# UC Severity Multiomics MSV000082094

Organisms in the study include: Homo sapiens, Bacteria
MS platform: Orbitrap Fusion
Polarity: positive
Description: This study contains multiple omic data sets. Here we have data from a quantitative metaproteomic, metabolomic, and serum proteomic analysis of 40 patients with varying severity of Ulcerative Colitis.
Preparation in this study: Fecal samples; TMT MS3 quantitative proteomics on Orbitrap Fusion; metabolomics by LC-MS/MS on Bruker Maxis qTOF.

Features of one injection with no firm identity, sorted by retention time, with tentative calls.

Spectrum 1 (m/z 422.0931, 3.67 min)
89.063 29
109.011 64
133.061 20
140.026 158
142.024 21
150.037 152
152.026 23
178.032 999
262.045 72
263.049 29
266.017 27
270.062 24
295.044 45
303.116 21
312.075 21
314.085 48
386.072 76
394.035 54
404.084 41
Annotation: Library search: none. No formula scored well.

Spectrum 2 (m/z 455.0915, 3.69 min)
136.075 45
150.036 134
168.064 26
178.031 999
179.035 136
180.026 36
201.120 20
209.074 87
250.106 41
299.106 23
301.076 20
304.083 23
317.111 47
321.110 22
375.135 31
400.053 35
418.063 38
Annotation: C19H23N2O7S2+; most likely C19H22N2O7S2 as [M+H]+. No structure assigned. Confidence 0.73.

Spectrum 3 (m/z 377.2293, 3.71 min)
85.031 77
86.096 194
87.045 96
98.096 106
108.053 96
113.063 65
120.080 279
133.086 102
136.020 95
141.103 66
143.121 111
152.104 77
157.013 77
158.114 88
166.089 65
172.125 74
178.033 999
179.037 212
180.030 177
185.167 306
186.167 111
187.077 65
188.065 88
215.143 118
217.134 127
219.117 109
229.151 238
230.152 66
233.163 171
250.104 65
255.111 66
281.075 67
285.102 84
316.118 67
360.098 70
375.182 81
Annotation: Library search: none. No formula scored well. By mass alone: 120.080 C8H10N+, 98.096 C6H12N+, 86.096 C5H12N+.

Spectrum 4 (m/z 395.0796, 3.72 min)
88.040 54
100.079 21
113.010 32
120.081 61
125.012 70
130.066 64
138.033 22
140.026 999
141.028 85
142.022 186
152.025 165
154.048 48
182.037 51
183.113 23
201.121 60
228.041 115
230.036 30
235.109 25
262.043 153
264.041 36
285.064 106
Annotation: C18H20ClN2O4S+; most likely C18H19ClN2O4S as [M+H]+. No structure assigned. Confidence 0.84.
Chance of each structure for C18H19ClN2O4S [M+H]+: O=C(O)C(CO)NC(=O)C(c1ccccc1Cl)N1CCc2sccc2C1 (in silico) (0.20); none of these (0.80)

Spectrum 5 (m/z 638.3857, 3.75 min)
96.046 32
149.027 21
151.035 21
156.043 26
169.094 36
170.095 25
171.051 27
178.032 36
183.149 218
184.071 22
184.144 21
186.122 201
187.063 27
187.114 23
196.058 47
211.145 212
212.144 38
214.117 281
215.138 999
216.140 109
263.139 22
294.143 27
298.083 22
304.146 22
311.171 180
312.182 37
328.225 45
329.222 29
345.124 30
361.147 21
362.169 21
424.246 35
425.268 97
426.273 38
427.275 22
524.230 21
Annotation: C30H52N7O8+; most likely C30H51N7O8 as [M+H]+. No structure assigned. Likely class: Polypeptides. Confidence 0.89.

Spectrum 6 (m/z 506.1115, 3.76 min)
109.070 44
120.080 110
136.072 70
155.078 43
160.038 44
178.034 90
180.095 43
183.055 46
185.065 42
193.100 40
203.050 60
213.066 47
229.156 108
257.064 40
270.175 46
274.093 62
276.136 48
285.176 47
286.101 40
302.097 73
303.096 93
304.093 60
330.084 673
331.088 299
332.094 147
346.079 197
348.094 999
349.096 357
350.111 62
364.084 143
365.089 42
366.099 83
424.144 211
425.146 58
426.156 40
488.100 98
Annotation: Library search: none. No formula scored well. Mass differences fit C6H8O6 to 330.084. By mass alone: 120.080 C8H10N+.

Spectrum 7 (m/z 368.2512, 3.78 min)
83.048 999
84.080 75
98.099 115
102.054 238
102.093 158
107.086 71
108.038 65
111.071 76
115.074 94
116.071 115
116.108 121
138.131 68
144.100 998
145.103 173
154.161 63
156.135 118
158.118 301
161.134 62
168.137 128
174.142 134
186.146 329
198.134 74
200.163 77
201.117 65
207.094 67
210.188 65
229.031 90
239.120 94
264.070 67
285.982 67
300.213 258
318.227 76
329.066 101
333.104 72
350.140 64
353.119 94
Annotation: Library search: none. No formula scored well. By mass alone: 158.118 C8H16NO2+, 116.108 C6H14NO+, 116.071 C5H10NO2+, 102.054 C4H8NO2+, 84.080 C5H10N+.

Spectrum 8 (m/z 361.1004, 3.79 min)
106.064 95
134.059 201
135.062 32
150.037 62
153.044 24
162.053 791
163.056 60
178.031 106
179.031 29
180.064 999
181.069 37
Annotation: C17H17N2O7+; most likely C17H16N2O7 as [M+H]+. No structure assigned. Confidence 0.89.

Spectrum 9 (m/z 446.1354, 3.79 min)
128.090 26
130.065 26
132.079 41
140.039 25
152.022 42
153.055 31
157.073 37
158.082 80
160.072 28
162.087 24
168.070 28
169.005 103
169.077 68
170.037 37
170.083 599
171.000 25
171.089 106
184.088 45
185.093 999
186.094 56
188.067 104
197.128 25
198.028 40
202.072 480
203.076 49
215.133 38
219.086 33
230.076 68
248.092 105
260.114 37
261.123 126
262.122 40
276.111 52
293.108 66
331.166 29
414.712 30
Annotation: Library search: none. Tentative formulas, best first: C21H24N3O6S+ 0.27.

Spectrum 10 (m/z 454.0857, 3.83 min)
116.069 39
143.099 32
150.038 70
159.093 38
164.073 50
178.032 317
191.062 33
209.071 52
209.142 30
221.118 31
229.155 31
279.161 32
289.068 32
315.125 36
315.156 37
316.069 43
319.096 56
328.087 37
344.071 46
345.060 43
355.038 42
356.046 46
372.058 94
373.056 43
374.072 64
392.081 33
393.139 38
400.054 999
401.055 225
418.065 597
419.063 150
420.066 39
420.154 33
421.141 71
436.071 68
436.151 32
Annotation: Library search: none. No formula scored well. Mass differences fit 2 H2O to 418.065, 3 H2O to 400.054.

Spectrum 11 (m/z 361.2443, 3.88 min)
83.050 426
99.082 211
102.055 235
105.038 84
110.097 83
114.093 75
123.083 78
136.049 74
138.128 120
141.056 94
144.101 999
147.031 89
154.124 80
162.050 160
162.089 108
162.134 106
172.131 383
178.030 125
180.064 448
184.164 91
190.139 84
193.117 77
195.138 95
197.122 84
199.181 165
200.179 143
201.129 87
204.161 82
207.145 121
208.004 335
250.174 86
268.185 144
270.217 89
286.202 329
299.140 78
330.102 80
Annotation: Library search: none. No formula scored well. By mass alone: 138.128 C9H16N+, 110.097 C7H12N+, 102.055 C4H8NO2+.

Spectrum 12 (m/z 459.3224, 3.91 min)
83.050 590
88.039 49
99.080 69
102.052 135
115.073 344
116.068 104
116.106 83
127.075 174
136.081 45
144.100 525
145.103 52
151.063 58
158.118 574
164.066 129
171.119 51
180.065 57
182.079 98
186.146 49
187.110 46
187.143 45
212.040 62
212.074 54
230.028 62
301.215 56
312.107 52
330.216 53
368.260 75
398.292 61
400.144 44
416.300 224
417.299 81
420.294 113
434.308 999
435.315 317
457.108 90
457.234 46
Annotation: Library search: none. No formula scored well. By mass alone: 158.118 C8H16NO2+, 83.050 C5H7O+.

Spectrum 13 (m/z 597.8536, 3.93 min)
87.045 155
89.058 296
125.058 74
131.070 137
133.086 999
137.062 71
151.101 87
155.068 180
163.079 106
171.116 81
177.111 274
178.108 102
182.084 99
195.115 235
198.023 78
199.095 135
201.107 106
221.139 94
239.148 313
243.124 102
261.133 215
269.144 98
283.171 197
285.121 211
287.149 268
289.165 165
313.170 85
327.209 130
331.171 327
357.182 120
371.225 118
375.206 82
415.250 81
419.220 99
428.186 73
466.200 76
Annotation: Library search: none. No formula scored well. By mass alone: 171.116 C13H15+, 89.058 C4H9O2+, 87.045 C4H7O2+.

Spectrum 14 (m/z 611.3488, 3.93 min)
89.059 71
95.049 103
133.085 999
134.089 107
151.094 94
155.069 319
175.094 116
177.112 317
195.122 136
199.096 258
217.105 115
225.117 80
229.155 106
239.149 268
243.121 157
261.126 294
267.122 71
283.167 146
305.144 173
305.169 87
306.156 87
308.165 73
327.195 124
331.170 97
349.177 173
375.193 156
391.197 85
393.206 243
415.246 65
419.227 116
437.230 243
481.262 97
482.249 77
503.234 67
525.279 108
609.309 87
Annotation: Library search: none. No formula scored well. By mass alone: 89.059 C4H9O2+.

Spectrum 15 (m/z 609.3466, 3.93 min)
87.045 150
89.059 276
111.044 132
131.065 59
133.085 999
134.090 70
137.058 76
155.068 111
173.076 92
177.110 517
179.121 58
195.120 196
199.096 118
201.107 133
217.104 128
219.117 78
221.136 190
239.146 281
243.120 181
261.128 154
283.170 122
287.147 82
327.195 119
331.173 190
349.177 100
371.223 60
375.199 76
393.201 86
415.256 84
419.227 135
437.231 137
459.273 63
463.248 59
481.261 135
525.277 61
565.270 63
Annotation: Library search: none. No formula scored well. By mass alone: 89.059 C4H9O2+, 87.045 C4H7O2+.

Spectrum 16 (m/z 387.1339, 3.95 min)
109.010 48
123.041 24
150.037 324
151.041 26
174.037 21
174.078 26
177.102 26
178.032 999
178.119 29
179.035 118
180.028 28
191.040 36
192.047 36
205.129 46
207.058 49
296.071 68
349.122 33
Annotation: Likely CNCCN1C(=O)C(OC(C)=O)C(c2ccc(O)cc2)Sc2ccccc21 (C20H22N2O4S, [M+H]+). Likely class: Benzothiazepines. Confidence 0.73.
Chance of each structure for C20H22N2O4S [M+H]+: CNCCN1C(=O)C(OC(C)=O)C(c2ccc(O)cc2)Sc2ccccc21 (0.73); none of these (0.27)
